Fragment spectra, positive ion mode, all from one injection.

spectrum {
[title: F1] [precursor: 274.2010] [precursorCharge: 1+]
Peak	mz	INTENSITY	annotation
1	84.0815	4	C5H10N+
2	86.0971	17	C5H12N+
3	111.0810	3	C7H11O+
4	115.0871	25
5	116.0711	4	C5H10NO2+
6	128.0708	2	C6H10NO2+
7	129.1025	3
8	132.1023	14	C6H14NO2+
9	133.0320	2
10	143.0818	16
11	171.1023	4	C9H15O3+
12	203.1394	7
13	212.1648	3	C12H22NO2+ (loss of C2H6O2)
14	228.1598	8	C12H22NO3+ (loss of C2H6O)
15	229.1342	3
16	238.1805	15	C14H24NO2+ (loss of 2 H2O)
17	256.1911	15	C14H26NO3+ (loss of H2O)
18	274.2015	100	C14H28NO4+ (precursor)
}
Tentative composition C14H28NO4+. Observed at 122 s.

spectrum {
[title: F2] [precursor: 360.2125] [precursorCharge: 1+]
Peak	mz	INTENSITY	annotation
1	84.0450	3
2	84.0815	8	C5H10N+
3	86.0971	96	C5H12N+
4	87.1004	2
5	102.0554	3
6	116.0710	6	C5H10NO2+
7	118.0867	2
8	129.1026	3
9	130.0502	5	C5H8NO3+
10	130.0865	3
11	148.0606	25	C5H10NO4+
12	158.1178	2
13	166.0474	3
14	185.1651	100	C10H21N2O+
15	213.1600	45	C11H21N2O2+
16	247.1277	2
17	261.1445	21	C11H21N2O5+ (loss of C5H9NO)
18	263.1003	9
}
Tentatively Ile-Val-Glu, CCC(C)C(N)C(=O)NC(C(=O)NC(CCC(=O)O)C(=O)O)C(C)C or a related isomer (C16H29N3O6, [M+H]+). Class: Polypeptides. Observed at 123 s.
Structure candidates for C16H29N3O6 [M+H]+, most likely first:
Leu-Val-Glu, CC(C)CC(N)C(=O)NC(C(=O)NC(CCC(=O)O)C(=O)O)C(C)C 0.18
Ile-Val-Glu, CCC(C)C(N)C(=O)NC(C(=O)NC(CCC(=O)O)C(=O)O)C(C)C 0.09
Val-Leu-Glu, CC(C)CC(NC(=O)C(N)C(C)C)C(=O)NC(CCC(=O)O)C(=O)O 0.04
other 0.69

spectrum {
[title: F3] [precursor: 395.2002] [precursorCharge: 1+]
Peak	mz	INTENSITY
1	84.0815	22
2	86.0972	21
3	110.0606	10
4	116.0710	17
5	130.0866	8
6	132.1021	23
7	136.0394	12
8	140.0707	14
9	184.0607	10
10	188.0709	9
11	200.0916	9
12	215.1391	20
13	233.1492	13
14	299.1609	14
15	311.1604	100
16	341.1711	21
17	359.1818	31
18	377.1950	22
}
By mass alone: 132.1021 C6H14NO2+, 130.0866 C6H12NO2+, 116.0710 C5H10NO2+, 110.0606 C6H8NO+, 86.0972 C5H12N+, 84.0815 C5H10N+. Often a marker: 86.0972 (leucine or isoleucine immonium), 84.0815 (lysine or pipecolate immonium); isomers are possible. Observed at 124 s.

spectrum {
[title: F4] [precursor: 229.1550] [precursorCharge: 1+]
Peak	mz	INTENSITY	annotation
1	86.0971	61	C5H12N+
2	116.0710	100	C5H10NO2+
3	183.1130	2
4	229.1550	13	C11H21N2O3+ (precursor)
}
Tentatively H-Ile-Pro-OH, CCC(C)C(N)C(=O)N1CCCC1C(=O)O or a related isomer (C11H20N2O3, [M+H]+). Class: Carboxylic acids and derivatives. Observed at 124 s.
Structure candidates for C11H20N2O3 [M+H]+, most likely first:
H-Ile-Pro-OH, CCC(C)C(N)C(=O)N1CCCC1C(=O)O 0.43
Leucylproline, CC(C)CC(N)C(=O)N1CCCC1C(=O)O 0.25
other 0.32

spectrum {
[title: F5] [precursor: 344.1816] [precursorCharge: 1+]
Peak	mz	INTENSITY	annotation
1	84.0814	6	C5H10N+
2	86.0971	41	C5H12N+
3	95.0610	2
4	110.0717	11	C5H8N3+
5	112.0873	2
6	116.0710	100	C5H10NO2+
7	130.0865	6	C6H12NO2+
8	156.0770	5	C6H10N3O2+
9	171.0767	3
10	183.1130	8	C9H15N2O2+
11	196.0606	7	C9H10NO4+
12	201.1236	12	C9H17N2O3+
13	213.0872	5	C9H13N2O4+
14	229.1184	12	C10H17N2O4+
15	231.0977	17	C9H15N2O5+
16	245.1861	9	C12H25N2O3+ (loss of C3HNO3)
17	298.2123	9
18	344.1824	3	C15H26N3O6+ (precursor)
}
Tentatively Leu-Asp-Pro, CC(C)CC(N)C(=O)NC(CC(=O)O)C(=O)N1CCCC1C(=O)O or a related isomer (C15H25N3O6, [M+H]+). Class: Polypeptides. Observed at 124 s.
Structure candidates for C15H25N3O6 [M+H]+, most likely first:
Ile-Asp-Pro, CCC(C)C(N)C(=O)NC(CC(=O)O)C(=O)N1CCCC1C(=O)O 0.18
Leu-Asp-Pro, CC(C)CC(N)C(=O)NC(CC(=O)O)C(=O)N1CCCC1C(=O)O 0.17
other 0.65

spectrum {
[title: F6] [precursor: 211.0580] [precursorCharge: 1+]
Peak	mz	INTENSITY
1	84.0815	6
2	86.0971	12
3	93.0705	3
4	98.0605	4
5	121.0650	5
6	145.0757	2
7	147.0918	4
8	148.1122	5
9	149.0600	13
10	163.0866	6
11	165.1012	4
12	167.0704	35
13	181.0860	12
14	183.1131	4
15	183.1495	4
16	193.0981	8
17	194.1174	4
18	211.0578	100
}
Not annotated. Observed at 124 s.

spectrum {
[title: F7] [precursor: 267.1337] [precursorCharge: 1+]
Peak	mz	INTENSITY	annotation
1	84.0451	4	C4H6NO+
2	84.0815	4
3	86.0970	6	C5H12N+
4	101.0715	4
5	112.0873	10
6	113.9641	3
7	120.0812	81	C8H10N+
8	137.0600	3
9	166.0865	100	C9H12NO2+
10	176.1072	3
11	179.1161	3
12	203.1181	5	C12H15N2O+ (loss of CH2O2 + H2O)
13	221.0643	8
14	221.1287	19	C12H17N2O2+ (loss of CH2O2)
15	221.1629	4
16	249.1239	12	C13H17N2O3+ (loss of H2O)
17	250.1439	4
18	267.1331	58	C13H19N2O4+ (precursor)
}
Likely H-Thr-Phe-OH, CC(O)C(N)C(=O)NC(Cc1ccccc1)C(=O)O or a close isomer (C13H18N2O4, [M+H]+). Class: Carboxylic acids and derivatives. Observed at 125 s.
Structure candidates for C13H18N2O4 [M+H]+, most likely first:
H-Thr-Phe-OH, CC(O)C(N)C(=O)NC(Cc1ccccc1)C(=O)O 0.84
other 0.16

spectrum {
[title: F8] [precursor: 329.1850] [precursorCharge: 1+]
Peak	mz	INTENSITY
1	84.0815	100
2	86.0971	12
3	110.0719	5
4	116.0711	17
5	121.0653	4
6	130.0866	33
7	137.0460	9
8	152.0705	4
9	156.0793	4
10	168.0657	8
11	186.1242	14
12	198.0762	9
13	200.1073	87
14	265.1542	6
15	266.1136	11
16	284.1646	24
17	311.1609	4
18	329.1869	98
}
Losses from the precursor: CH3NO to 284.1646. By mass alone: 137.0460 C5H5N4O+, 130.0866 C6H12NO2+, 116.0711 C5H10NO2+, 86.0971 C5H12N+, 84.0815 C5H10N+. Often a marker: 84.0815 (lysine or pipecolate immonium); isomers are possible. Candidate ion formulas, none certain: C19H25N2O3+ (68% of fragment height). Observed at 125 s.

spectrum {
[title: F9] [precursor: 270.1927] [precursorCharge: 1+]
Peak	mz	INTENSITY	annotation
1	84.0815	1
2	86.0971	2
3	98.0606	5	C5H8NO+
4	138.1279	1
5	141.1024	2
6	166.1228	1
7	182.1655	2
8	183.1494	22	C10H19N2O+ (loss of C2H5N3O)
9	210.1602	3
10	211.1443	81	C11H19N2O2+ (loss of CH5N3)
11	225.1711	2
12	228.1711	1
13	253.1660	13	C12H21N4O2+ (loss of NH3)
14	270.1926	100	C12H24N5O2+ (precursor)
}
Tentatively cyclo(L-Leu-Arg), CC(C)CC1NC(=O)C(CCCNC(=N)N)NC1=O or a related isomer (C12H23N5O2, [M+H]+). Observed at 126 s.
Structure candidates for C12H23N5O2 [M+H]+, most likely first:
cyclo(L-Leu-Arg), CC(C)CC1NC(=O)C(CCCNC(=N)N)NC1=O 0.36
CCC(C)C1NC(=O)C(CCCNC(=N)N)NC1=O (in silico) 0.08
other 0.56

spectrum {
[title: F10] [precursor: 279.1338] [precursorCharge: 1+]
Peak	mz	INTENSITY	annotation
1	84.0815	85	C5H10N+
2	88.1128	14	C5H14N+
3	102.0555	12	C4H8NO2+
4	116.0710	87	C5H10NO2+
5	130.0866	35	C6H12NO2+
6	132.0810	21	C9H10N+
7	136.0759	86	C8H10NO+
8	146.0603	17	C9H8NO+
9	148.0606	11	C5H10NO4+
10	150.1279	74	C10H16N+
11	188.0708	41	C11H10NO2+ (loss of C3H9NO2)
12	205.0903	16
13	219.0570	8
14	220.0607	10	C11H10NO4+ (loss of C3H9N)
15	243.1423	44
16	261.1241	9	C14H17N2O3+ (loss of H2O)
17	261.1525	93
18	279.1332	100	C14H19N2O4+ (precursor)
}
Tentative composition C14H19N2O4+. Class: Carboxylic acids and derivatives. A better scan would help confirm this. Observed at 127 s.

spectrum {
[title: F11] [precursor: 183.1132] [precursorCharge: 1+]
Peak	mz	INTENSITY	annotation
1	80.0501	6	C5H6N+
2	90.9483	2
3	95.0497	3
4	99.0446	3
5	100.0762	3
6	113.9641	20
7	122.0841	3
8	123.0920	25	C7H11N2+ (loss of C2H4O2)
9	124.0760	6	C7H10NO+ (loss of C2H5NO)
10	131.9745	8
11	135.0919	22	C8H11N2+ (loss of CH4O2)
12	139.0867	18	C7H11N2O+ (loss of C2H4O)
13	141.0551	2
14	141.9588	4
15	147.0916	5	C9H11N2+ (loss of 2 H2O)
16	159.9693	5
17	165.1024	100	C9H13N2O+ (loss of H2O)
18	183.1131	93	C9H15N2O2+ (precursor)
}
The ion is C9H15N2O2+. A better scan would help confirm this. Observed at 127 s.

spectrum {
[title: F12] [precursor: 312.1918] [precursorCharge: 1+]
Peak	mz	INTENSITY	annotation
1	84.0814	2
2	91.0548	2
3	100.0762	6	C5H10NO+
4	116.0710	34	C5H10NO2+
5	120.0811	5	C8H10N+
6	132.0811	4	C9H10N+
7	145.0735	4
8	152.1072	2
9	169.1337	34	C9H17N2O+
10	178.0862	2
11	197.1286	27	C10H17N2O2+
12	213.1235	100	C10H17N2O3+ (loss of C5H9NO)
13	215.1393	3
14	248.1282	12	C14H18NO3+ (loss of CH8N2O)
15	276.1231	11
16	294.1338	17
17	295.1652	16	C15H23N2O4+ (loss of NH3)
18	312.1916	19	C15H26N3O4+ (precursor)
}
Likely Val-pro-pro, CC(C)C(N)C(=O)N1CCCC1C(=O)N1CCCC1C(=O)O or a close isomer (C15H25N3O4, [M+H]+). Observed at 128 s.
Structure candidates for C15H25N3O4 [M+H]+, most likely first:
Val-pro-pro, CC(C)C(N)C(=O)N1CCCC1C(=O)N1CCCC1C(=O)O 0.46
other 0.54

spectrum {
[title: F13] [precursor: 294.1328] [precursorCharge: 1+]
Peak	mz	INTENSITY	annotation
1	84.0814	59	C5H10N+
2	86.0971	55	C5H12N+
3	87.0321	19
4	87.1004	20
5	88.0400	30	C3H6NO2+
6	91.0549	24	C7H7+
7	116.0708	20	C5H10NO2+
8	120.0812	66	C8H10N+
9	123.0558	26
10	129.1027	21
11	132.0810	51	C9H10N+
12	138.0529	28
13	145.0738	46
14	156.1218	22
15	197.0899	71
16	200.0915	21	C9H14NO4+ (loss of C6H6O)
17	248.1303	88
18	276.1231	100	C15H18NO4+ (loss of H2O)
}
Tentative composition C15H20NO5+. A better scan would help confirm this. Observed at 129 s.

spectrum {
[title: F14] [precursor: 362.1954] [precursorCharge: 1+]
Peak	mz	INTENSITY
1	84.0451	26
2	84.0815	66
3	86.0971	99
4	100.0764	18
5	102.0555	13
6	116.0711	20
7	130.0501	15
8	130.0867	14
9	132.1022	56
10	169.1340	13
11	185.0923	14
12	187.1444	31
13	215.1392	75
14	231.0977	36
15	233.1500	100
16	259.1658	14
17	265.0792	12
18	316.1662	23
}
By mass alone: 169.1340 C9H17N2O+, 132.1022 C6H14NO2+, 130.0867 C6H12NO2+, 130.0501 C5H8NO3+, 116.0711 C5H10NO2+, 102.0555 C4H8NO2+, 100.0764 C5H10NO+, 86.0971 C5H12N+, 84.0815 C5H10N+, 84.0451 C4H6NO+. Often a marker: 86.0971 (leucine or isoleucine immonium), 84.0815 (lysine or pipecolate immonium), 84.0451 (glutamate or glutamine fragment); isomers are possible. Observed at 130 s.

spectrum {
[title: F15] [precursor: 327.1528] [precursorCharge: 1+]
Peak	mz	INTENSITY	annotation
1	84.0814	9	C5H10N+
2	86.0971	3
3	116.0711	3
4	130.0865	4	C6H12NO2+
5	154.0840	15	C6H13NNaO2+
6	168.0633	10	C6H11NNaO3+
7	170.0425	30	C5H9NNaO4+
8	184.1532	2
9	198.0917	3
10	211.1058	4	C8H16N2NaO3+
11	212.1477	3
12	213.1234	5	C10H17N2O3+
13	214.0688	77	C7H13NNaO5+
14	214.1262	8
15	255.1316	5	C10H20N2NaO4+ (loss of C3H4O2)
16	283.1268	22	C11H20N2NaO5+ (loss of C2H4O)
17	309.1422	2
18	327.1526	100	C13H24N2NaO6+ (precursor)
}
Ion C13H24N2NaO6+, likely [M+Na]+ of C13H24N2O6; structure open. Observed at 130 s.

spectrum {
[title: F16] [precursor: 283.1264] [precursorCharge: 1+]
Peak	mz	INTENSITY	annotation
1	84.0815	12	C5H10N+
2	86.0972	4	C5H12N+
3	96.0450	14	C5H6NO+
4	116.0712	4	C5H10NO2+
5	120.0812	3	C8H10N+
6	136.0395	11	C7H6NO2+
7	136.0620	6
8	140.0703	5	C7H10NO2+
9	152.0322	8	C5H7NNaO3+
10	152.0707	8	C8H10NO2+
11	154.0849	9	C6H13NNaO2+
12	160.0765	3	C10H10NO+
13	184.0584	28	C6H11NNaO4+ (loss of C5H9NO)
14	219.1151	2
15	237.1239	10
16	247.1091	3
17	265.1183	8
18	283.1263	100	C11H20N2NaO5+ (precursor)
}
Tentative composition C11H20N2NaO5+. Observed at 131 s.

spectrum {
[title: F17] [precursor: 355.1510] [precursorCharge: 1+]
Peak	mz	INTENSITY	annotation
1	84.0815	26	C5H10N+
2	110.0718	10
3	116.0710	12	C5H10NO2+
4	122.0604	33	C7H8NO+
5	130.0866	11	C6H12NO2+
6	150.0553	38	C8H8NO2+
7	152.0708	88	C8H10NO2+
8	164.0708	54	C9H10NO2+
9	168.0657	10	C8H10NO3+
10	170.0814	100	C8H12NO3+
11	182.0814	49	C9H12NO3+
12	255.1130	9	C15H15N2O2+
13	301.1183	26	C16H17N2O4+ (loss of 3 H2O)
14	302.1024	18	C16H16NO5+ (loss of 2 H2O + NH3)
15	319.1286	17	C16H19N2O5+ (loss of 2 H2O)
16	337.1398	17	C16H21N2O6+ (loss of H2O)
17	338.1342	26
18	355.1509	16	C16H23N2O7+ (precursor)
}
Ion C16H23N2O7+, likely [M+H]+ of C16H22N2O7; structure open. Observed at 133 s.

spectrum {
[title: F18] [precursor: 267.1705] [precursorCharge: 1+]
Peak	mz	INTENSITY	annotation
1	84.0815	8	C5H10N+
2	86.0970	5	C5H12N+
3	89.1079	3
4	96.0450	12	C5H6NO+
5	98.0217	3
6	116.0709	3
7	120.0812	8	C8H10N+
8	136.1123	3
9	137.0599	52	C8H9O2+
10	144.1020	4	C7H14NO2+
11	166.0864	3
12	179.0704	22	C10H11O3+ (loss of C4H12N2)
13	179.1176	3
14	221.1284	9	C12H17N2O2+ (loss of C2H6O)
15	237.1212	62
16	249.1252	3
17	250.1440	100	C14H20NO3+ (loss of NH3)
18	267.1708	88	C14H23N2O3+ (precursor)
}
[M+H]+ of C14H22N2O3; best candidate, uncertain: COc1cc(CCC(=O)NCCCCN)ccc1O. Class: Phenols. Observed at 134 s.
Structure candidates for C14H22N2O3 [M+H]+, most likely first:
COc1cc(CCC(=O)NCCCCN)ccc1O 0.68
other 0.32

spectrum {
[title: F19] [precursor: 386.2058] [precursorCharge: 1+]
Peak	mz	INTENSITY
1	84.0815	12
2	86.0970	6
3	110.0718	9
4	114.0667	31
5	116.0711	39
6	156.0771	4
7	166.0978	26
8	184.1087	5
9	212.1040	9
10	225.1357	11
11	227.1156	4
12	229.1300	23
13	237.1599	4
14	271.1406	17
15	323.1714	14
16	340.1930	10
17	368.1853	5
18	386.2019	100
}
By mass alone: 166.0978 C8H12N3O+, 156.0771 C6H10N3O2+, 116.0711 C5H10NO2+, 86.0970 C5H12N+, 84.0815 C5H10N+. Often a marker: 86.0970 (leucine or isoleucine immonium), 84.0815 (lysine or pipecolate immonium); isomers are possible. Candidate ion formulas, none certain: C21H28N3O4+ (74% of fragment height). Observed at 134 s.

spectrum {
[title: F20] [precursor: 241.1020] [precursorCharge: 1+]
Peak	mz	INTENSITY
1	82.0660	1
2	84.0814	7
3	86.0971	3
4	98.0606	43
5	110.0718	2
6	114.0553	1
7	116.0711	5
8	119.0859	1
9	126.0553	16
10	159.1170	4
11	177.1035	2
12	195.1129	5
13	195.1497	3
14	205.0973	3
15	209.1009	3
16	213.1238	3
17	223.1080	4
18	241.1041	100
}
By mass alone: 126.0553 C6H8NO2+, 116.0711 C5H10NO2+, 98.0606 C5H8NO+, 86.0971 C5H12N+, 84.0814 C5H10N+. Often a marker: 84.0814 (lysine or pipecolate immonium); isomers are possible. Observed at 134 s.

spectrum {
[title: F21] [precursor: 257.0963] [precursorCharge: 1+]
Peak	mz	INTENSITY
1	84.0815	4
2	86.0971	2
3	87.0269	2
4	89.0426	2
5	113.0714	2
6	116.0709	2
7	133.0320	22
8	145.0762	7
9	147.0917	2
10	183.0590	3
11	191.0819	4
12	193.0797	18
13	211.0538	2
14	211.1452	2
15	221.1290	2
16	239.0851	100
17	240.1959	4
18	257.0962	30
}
Losses from the precursor: H2O to 239.0851, CH2O2 + H2O to 193.0797. Candidate ion formulas, none certain: C11H17N2O3S+ (89% of fragment height). The first would be C11H16N2O3S as [M+H]+. Assuming C11H17N2O3S+: fragments: 239.0851 C11H15N2O2S+, 193.0797 C10H13N2S+, 191.0819 C10H11N2O2+, 145.0762 C9H9N2+, 133.0320 C5H9O2S+. Observed at 136 s.

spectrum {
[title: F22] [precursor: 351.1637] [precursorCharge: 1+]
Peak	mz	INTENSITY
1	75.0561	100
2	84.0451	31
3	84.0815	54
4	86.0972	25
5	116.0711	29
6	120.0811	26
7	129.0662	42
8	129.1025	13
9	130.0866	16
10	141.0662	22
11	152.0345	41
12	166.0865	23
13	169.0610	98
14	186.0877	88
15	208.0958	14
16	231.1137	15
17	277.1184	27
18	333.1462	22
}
By mass alone: 169.0610 C7H9N2O3+, 141.0662 C6H9N2O2+, 130.0866 C6H12NO2+, 129.1025 C6H13N2O+, 129.0662 C5H9N2O2+, 120.0811 C8H10N+, 116.0711 C5H10NO2+, 86.0972 C5H12N+, 84.0815 C5H10N+, 84.0451 C4H6NO+, 75.0561 C2H7N2O+. Often a marker: 120.0811 (phenylalanine immonium), 86.0972 (leucine or isoleucine immonium), 84.0815 (lysine or pipecolate immonium); isomers are possible. Observed at 136 s.

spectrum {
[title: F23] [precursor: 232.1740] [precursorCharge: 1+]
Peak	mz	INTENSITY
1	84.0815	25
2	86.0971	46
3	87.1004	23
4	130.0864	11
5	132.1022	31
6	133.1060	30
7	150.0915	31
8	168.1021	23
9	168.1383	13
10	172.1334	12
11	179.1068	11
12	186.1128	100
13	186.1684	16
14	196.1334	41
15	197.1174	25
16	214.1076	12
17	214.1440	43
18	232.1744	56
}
Ion C11H23N2O3+, likely [M+H]+ of C11H22N2O3; structure open. Class: Carboxylic acids and derivatives. The selected precursor is its M+1 isotope peak. Observed at 137 s.

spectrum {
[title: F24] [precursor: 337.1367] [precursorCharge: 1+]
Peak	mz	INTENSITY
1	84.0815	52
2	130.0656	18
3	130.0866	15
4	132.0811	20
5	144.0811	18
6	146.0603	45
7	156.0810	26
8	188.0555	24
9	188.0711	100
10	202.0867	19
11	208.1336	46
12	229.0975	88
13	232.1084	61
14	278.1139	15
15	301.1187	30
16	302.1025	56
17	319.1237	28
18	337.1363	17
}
Reads as metal adduct ion. Observed at 137 s.

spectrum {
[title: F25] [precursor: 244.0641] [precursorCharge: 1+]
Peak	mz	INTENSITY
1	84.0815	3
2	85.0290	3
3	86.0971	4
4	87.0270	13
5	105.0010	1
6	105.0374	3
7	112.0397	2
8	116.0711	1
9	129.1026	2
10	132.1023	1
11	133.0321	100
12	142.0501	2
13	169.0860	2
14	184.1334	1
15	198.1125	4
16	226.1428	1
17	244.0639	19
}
Candidate ion formulas, none certain: C10H14NO4S+ (83% of fragment height). The first would be C10H13NO4S as [M+H]+. Assuming C10H14NO4S+: peaks explained: 133.0321 C5H9O2S+, 87.0270 C4H7S+. Observed at 138 s.

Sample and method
Sample origin: Mus musculus
MS platform: Q Exactive
Preparation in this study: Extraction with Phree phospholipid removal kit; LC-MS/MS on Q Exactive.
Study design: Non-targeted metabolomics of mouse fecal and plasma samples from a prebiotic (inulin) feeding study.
This injection: extract: Phree phospholipid removal kit; treatment: inulin prebiotic; material: feces
Dataset: Plasma and Fecal Samples
Accession: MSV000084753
